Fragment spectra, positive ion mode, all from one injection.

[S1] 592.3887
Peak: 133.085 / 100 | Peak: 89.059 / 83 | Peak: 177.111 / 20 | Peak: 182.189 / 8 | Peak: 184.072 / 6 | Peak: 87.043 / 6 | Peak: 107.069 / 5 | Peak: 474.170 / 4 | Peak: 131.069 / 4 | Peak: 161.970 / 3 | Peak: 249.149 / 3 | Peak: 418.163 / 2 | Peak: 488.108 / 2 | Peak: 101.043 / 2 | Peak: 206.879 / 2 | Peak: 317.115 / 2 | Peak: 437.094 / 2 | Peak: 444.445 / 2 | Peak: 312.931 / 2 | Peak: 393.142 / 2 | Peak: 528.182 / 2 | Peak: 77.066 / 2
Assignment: Likely formula C26H54O13 ([M+NH4]+, ion C26H58NO13+). Class: Organooxygen compounds. tR 4.0 min.
Ranked candidates for C26H54O13 [M+NH4]+: 0.16 CCOCCOCCOCCOCCOCCOCCOCCOCCOCCOCCOCCOCCO; 0.09 OCCOCCOCCOCCOCCOCCCCOCCOCCOCCOCCOCCOCCO; 0.75 none of these
Peak assignments: 182.189 C12H24N+; 177.111 C8H17O4+; 133.085 C6H13O3+; 107.069 C4H11O3+; 89.059 C4H9O2+; 87.043 C4H7O2+

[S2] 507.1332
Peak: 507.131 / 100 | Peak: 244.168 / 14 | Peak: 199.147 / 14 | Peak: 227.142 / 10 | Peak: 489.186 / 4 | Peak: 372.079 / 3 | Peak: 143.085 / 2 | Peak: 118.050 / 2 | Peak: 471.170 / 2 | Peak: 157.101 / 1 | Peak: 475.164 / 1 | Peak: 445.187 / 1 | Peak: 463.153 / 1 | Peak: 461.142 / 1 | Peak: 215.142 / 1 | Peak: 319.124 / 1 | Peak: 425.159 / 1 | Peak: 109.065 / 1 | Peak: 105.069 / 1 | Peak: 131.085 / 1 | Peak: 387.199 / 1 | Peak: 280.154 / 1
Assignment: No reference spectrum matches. Formula candidates: C17H29N2NaO12P+ 0.12. Fragments with one fitting formula: 143.085 C11H11+, 131.085 C10H11+, 105.069 C8H9+. tR 4.1 min.

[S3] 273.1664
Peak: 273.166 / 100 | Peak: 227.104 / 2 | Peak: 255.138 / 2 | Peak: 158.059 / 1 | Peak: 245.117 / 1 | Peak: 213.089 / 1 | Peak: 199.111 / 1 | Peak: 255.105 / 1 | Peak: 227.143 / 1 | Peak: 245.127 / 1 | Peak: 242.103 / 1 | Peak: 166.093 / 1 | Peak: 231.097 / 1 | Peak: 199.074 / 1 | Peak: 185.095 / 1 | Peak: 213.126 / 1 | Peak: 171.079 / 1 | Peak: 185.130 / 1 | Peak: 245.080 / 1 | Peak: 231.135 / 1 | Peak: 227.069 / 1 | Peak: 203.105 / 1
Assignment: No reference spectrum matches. No formula scored well. tR 4.1 min.

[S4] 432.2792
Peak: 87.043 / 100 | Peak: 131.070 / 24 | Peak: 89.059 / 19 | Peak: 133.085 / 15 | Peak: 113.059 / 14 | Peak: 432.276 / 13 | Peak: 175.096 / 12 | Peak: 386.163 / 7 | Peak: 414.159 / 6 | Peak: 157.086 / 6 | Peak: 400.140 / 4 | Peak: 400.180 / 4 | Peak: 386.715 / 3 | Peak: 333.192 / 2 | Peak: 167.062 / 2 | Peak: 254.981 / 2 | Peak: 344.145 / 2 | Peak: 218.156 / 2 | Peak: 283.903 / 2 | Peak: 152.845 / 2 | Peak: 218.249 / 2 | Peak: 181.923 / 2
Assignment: Tentatively Nonaethylene glycol, OCCOCCOCCOCCOCCOCCOCCOCCOCCO (C18H38O10, [M+NH4]+). tR 4.1 min.
Ranked candidates for C18H38O10 [M+NH4]+: 0.62 Nonaethylene glycol, OCCOCCOCCOCCOCCOCCOCCOCCOCCO; 0.38 none of these
Peak assignments: 432.276 precursor; 175.096 C8H15O4+; 157.086 C8H13O3+; 133.085 C6H13O3+; 131.070 C6H11O3+; 113.059 C6H9O2+; 89.059 C4H9O2+; 87.043 C4H7O2+

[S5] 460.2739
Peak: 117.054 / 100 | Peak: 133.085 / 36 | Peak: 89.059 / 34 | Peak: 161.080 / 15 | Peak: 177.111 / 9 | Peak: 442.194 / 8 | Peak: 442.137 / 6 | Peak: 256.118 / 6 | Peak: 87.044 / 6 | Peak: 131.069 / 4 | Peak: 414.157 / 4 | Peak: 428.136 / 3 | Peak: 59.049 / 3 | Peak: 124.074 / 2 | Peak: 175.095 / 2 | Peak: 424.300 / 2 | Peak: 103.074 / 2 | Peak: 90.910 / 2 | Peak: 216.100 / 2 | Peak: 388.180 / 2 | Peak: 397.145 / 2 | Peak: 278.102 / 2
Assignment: [M+NH4]+ of C19H38O11, probably COC(=O)COCCOCCOCCOCCOCCOCCOCCOCCO. Class: Carboxylic acids and derivatives. tR 4.1 min.
Ranked candidates for C19H38O11 [M+NH4]+: 0.72 COC(=O)COCCOCCOCCOCCOCCOCCOCCOCCO; 0.05 O=C(O)CCOCCOCCOCCOCCOCCOCCOCCOCCO; 0.23 none of these
Peak assignments: 177.111 C8H17O4+ (piece *CCOCCOCCOCCO); 161.080 C7H13O4+; 133.085 C6H13O3+ (piece *CCOCCOCCO); 131.069 C6H11O3+; 117.054 C5H9O3+; 89.059 C4H9O2+ (piece *CCOCCO); 87.044 C4H7O2+

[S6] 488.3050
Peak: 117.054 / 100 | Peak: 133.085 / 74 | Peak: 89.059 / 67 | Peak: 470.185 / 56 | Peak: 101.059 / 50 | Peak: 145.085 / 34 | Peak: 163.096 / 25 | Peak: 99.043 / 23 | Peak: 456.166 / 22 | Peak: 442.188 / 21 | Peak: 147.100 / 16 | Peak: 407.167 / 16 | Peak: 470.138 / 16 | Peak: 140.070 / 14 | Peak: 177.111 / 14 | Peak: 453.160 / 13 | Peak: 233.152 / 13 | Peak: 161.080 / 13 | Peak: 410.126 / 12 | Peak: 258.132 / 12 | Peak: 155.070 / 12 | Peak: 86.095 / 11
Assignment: Best ion formula, uncertain: C21H46NO11+. tR 4.1 min.
Ranked candidates for C21H42O11 [M+NH4]+: 0.14 OCC1COCCOCCOCCOCCOCCOCCOCCOCCOCCO1; 0.04 COCC(OC)C(OC)C(OC1OC(COC)C(OC)C(OC)C1OC)C(COC)OC; 0.82 none of these
Peak assignments: 258.132 C12H20NO5+; 233.152 C15H21O2+; 177.111 C8H17O4+; 163.096 C7H15O4+; 161.080 C7H13O4+; 155.070 C8H11O3+; 147.100 C7H15O3+; 145.085 C7H13O3+; 140.070 C7H10NO2+; 133.085 C6H13O3+; 117.054 C5H9O3+; 101.059 C5H9O2+; 99.043 C5H7O2+; 89.059 C4H9O2+; 86.095 C5H12N+

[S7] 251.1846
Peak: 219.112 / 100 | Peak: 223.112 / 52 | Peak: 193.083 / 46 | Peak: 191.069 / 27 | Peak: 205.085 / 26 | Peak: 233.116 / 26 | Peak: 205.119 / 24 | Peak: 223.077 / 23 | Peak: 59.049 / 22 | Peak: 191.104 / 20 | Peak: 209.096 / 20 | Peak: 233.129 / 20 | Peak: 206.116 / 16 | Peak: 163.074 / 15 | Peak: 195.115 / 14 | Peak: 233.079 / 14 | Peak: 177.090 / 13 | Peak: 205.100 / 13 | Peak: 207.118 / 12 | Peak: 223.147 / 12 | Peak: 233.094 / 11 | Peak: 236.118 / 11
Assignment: Composition C12H27O5+; not identified further. A better scan would help confirm this. tR 4.2 min.

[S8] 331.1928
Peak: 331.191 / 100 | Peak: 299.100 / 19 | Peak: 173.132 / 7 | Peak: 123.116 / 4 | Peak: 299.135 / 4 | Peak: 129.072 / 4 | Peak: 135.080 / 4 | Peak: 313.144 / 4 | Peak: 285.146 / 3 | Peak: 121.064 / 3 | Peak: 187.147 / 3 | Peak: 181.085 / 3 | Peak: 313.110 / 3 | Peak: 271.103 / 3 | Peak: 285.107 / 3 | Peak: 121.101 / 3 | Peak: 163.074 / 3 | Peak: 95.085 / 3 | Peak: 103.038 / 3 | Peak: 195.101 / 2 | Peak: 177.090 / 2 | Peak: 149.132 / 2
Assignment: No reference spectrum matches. No formula scored well. Fragments with one fitting formula: 173.132 C13H17+, 149.132 C11H17+, 123.116 C9H15+, 121.101 C9H13+, 121.064 C8H9O+, 103.038 C4H7O3+, 95.085 C7H11+. tR 4.3 min.

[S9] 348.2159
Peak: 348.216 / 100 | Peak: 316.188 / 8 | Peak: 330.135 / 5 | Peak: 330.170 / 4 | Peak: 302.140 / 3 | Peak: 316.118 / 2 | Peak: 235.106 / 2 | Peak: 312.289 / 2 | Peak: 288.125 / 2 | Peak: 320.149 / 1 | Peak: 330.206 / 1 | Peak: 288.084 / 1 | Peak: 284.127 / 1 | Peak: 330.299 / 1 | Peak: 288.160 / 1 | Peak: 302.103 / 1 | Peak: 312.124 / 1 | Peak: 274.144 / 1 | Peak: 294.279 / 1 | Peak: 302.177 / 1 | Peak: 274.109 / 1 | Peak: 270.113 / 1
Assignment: Best ion formula, uncertain: C20H30NO4+. tR 4.3 min.

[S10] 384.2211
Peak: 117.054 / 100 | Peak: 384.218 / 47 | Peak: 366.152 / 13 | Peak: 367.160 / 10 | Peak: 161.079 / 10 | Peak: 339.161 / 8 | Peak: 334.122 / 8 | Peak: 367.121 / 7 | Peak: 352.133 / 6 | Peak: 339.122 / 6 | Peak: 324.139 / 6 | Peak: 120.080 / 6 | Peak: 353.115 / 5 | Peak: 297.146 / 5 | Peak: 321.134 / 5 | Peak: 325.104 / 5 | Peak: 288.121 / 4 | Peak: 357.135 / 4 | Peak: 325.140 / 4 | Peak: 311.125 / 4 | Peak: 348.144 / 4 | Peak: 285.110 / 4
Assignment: Likely formula C16H30O9 ([M+NH4]+, ion C16H34NO9+). tR 4.3 min.
Ranked candidates for C16H30O9 [M+NH4]+: 0.48 CCOC(=O)CCOCCOCCOCCOCCOCC(=O)OC; 0.52 none of these
Peak assignments: 384.218 precursor; 161.079 C7H13O4+; 117.054 C5H9O3+

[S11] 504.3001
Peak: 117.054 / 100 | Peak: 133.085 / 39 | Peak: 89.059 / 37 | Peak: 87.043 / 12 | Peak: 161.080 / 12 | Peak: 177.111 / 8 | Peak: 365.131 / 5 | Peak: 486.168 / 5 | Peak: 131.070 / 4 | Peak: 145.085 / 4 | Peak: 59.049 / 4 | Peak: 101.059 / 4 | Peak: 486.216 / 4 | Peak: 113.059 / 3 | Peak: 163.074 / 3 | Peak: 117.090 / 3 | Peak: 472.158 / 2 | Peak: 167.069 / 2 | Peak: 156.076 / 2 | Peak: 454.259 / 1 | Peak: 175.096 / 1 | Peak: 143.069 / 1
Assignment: [M+NH4]+ of C21H42O12, probably COC(=O)COCCOCCOCCOCCOCCOCCOCCOCCOCCO. Class: Carboxylic acids and derivatives. tR 4.3 min.
Ranked candidates for C21H42O12 [M+NH4]+: 0.77 COC(=O)COCCOCCOCCOCCOCCOCCOCCOCCOCCO; 0.23 none of these
Peak assignments: 177.111 C8H17O4+ (piece *CCOCCOCCOCCO); 161.080 C7H13O4+; 145.085 C7H13O3+; 133.085 C6H13O3+ (piece *CCOCCOCCO); 131.070 C6H11O3+; 117.054 C5H9O3+; 89.059 C4H9O2+ (piece *CCOCCO); 87.043 C4H7O2+; 59.049 C3H7O+

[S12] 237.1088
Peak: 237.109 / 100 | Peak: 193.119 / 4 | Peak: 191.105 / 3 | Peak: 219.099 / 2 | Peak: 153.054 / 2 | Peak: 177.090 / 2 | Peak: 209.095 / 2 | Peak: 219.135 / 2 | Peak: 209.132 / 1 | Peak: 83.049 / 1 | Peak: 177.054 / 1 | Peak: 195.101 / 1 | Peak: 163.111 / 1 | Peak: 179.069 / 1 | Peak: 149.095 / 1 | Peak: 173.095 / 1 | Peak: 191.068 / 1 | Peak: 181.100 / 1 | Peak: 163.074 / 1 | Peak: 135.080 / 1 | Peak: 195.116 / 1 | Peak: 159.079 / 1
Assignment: Best ion formula, uncertain: C11H18NaO4+. tR 4.3 min.

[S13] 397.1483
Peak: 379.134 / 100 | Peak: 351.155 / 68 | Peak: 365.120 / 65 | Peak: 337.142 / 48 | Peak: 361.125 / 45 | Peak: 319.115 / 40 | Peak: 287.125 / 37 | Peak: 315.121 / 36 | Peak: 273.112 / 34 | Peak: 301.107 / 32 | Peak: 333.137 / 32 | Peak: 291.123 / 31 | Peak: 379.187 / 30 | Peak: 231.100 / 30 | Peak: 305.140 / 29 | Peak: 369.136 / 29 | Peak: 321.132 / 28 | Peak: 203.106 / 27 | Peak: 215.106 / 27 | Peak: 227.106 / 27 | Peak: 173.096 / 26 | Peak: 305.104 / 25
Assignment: Best ion formula, uncertain: C19H25O9+. tR 4.4 min.

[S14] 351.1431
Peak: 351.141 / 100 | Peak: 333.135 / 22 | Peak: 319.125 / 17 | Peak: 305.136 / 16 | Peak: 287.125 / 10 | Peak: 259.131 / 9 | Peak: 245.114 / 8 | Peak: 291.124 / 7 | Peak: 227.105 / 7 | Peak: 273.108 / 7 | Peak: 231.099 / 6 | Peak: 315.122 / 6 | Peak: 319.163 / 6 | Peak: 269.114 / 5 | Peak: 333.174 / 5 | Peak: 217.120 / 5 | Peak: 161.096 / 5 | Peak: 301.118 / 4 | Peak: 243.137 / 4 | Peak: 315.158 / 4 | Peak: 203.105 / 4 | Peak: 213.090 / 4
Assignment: Likely formula C18H22O7 ([M+H]+, ion C18H23O7+). tR 4.4 min.
Peak assignments: 351.141 precursor; 305.136 C17H21O5+ loss of CH2O2; 287.125 C17H19O4+ loss of CH2O2 + H2O; 259.131 C16H19O3+ loss of C2H4O4; 243.137 C16H19O2+ loss of C2H4O5; 231.099 C14H15O3+ loss of C4H8O4; 227.105 C15H15O2+ loss of C3H8O5; 217.120 C14H17O2+ loss of C4H6O5; 213.090 C14H13O2+ loss of C4H10O5; 203.105 C13H15O2+ loss of C5H8O5; 161.096 C11H13O+ loss of C7H10O6

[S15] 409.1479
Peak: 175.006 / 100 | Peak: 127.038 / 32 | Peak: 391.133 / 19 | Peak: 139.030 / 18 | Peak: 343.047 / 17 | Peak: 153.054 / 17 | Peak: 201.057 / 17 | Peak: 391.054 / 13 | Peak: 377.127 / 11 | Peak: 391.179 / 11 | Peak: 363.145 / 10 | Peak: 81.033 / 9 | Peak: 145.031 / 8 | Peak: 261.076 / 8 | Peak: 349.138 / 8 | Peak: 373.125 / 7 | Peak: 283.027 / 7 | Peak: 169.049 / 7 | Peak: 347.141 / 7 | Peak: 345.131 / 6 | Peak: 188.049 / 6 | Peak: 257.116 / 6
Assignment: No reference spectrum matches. No formula scored well. Fragments with one fitting formula: 169.049 C8H9O4+, 153.054 C8H9O3+, 127.038 C6H7O3+, 81.033 C5H5O+. tR 4.4 min.

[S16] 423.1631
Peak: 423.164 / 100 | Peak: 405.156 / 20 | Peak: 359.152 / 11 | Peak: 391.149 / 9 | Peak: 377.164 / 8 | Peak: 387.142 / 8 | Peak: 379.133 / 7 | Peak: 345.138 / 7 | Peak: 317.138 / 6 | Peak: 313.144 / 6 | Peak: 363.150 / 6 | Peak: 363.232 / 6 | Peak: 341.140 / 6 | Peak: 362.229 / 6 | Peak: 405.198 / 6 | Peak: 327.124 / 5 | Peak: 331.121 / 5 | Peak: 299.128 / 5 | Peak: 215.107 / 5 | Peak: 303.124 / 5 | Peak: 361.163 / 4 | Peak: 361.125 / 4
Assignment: Composition C21H27O9+; not identified further. A better scan would help confirm this. tR 4.4 min.

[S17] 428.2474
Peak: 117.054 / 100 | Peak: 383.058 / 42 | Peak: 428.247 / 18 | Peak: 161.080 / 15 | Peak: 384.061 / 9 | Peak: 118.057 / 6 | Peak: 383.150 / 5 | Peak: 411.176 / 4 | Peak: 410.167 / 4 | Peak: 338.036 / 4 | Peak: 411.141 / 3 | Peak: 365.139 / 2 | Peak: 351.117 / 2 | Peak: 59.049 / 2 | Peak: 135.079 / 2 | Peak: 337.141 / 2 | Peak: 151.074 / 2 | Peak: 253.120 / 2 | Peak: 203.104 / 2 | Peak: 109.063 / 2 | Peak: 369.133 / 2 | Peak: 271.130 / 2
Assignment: Likely formula C18H34O10 ([M+NH4]+, ion C18H38NO10+). A better scan would help confirm this. tR 4.5 min.
Ranked candidates for C18H34O10 [M+NH4]+: 0.31 CCOC(=O)CCOCCOCCOCCOCCOCCOCC(=O)OC; 0.69 none of these
Peak assignments: 428.247 precursor; 161.080 C7H13O4+; 117.054 C5H9O3+

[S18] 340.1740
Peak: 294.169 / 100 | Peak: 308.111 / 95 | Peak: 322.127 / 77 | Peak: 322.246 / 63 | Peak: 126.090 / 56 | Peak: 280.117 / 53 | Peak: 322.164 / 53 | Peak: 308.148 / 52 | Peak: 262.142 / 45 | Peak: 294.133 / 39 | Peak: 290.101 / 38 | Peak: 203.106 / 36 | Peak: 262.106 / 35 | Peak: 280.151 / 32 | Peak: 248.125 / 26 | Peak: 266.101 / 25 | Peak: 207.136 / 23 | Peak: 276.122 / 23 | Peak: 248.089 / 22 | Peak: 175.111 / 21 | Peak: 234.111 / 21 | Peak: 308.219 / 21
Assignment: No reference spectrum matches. No formula scored well. Mass differences fit CH2O2 to 294.169. Fragments with one fitting formula: 126.090 C7H12NO+. tR 4.5 min.

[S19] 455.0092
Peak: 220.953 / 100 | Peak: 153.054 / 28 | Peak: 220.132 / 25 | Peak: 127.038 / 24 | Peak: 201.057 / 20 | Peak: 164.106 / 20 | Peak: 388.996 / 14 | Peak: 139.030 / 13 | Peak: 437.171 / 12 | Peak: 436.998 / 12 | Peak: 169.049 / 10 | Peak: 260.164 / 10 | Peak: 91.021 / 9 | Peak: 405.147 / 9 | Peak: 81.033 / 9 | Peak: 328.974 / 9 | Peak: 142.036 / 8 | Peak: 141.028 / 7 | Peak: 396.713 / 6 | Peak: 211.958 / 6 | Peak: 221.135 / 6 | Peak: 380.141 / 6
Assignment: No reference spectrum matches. No formula scored well. Mass differences fit H2O to 436.998. Fragments with one fitting formula: 153.054 C8H9O3+, 127.038 C6H7O3+, 81.033 C5H5O+. tR 4.6 min.

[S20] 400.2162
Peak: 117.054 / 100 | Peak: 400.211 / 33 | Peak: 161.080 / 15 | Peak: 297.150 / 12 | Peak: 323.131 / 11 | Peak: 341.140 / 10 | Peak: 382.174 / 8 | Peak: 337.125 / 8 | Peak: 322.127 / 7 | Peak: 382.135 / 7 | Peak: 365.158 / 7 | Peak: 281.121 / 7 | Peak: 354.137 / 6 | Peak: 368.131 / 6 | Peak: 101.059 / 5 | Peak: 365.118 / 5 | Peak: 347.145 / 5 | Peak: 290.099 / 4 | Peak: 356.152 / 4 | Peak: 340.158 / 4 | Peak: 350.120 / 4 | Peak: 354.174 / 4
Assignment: Likely formula C16H30O10 ([M+NH4]+, ion C16H34NO10+). Class: Carboxylic acids and derivatives. tR 4.6 min.
Ranked candidates for C16H30O10 [M+NH4]+: 0.48 COC(=O)COCCOCCOCCOCCOCCOCC(=O)OC; 0.19 O=C(O)CCOCCOCCOCCOCCOCCOCCC(=O)O; 0.33 none of these
Peak assignments: 400.211 precursor; 356.152 C13H26NO10+ loss of C3H8; 354.174 C14H28NO9+ loss of C2H6O; 340.158 C13H26NO9+ loss of C3H8O; 323.131 C13H23O9+ loss of C3H11NO; 281.121 C11H21O8+ loss of C5H13NO2; 161.080 C7H13O4+; 117.054 C5H9O3+; 101.059 C5H9O2+

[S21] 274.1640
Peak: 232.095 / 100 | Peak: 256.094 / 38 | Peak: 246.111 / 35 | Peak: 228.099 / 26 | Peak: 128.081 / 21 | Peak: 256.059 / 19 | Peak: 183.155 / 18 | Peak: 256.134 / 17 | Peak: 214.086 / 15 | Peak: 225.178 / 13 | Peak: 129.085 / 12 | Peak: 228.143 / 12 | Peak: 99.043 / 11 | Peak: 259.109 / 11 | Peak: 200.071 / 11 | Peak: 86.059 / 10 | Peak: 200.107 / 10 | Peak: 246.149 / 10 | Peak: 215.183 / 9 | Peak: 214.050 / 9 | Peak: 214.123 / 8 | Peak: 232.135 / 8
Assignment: Composition C13H24NO5+; not identified further. A better scan would help confirm this. tR 4.6 min.

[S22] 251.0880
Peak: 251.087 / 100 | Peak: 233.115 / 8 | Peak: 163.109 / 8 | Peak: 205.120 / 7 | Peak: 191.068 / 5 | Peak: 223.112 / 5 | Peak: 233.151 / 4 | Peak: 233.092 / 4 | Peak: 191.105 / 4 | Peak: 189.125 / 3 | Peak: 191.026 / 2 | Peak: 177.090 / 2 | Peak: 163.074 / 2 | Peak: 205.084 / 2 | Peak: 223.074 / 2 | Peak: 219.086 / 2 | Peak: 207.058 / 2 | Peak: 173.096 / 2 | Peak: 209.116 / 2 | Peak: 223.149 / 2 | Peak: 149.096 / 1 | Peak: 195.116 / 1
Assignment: Best ion formula, uncertain: C11H16NaO5+. This ion alone may not settle the call. tR 4.6 min.

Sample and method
Source given for the study: environmental samples
MS platform: LTQ Orbitrap Elite
Material: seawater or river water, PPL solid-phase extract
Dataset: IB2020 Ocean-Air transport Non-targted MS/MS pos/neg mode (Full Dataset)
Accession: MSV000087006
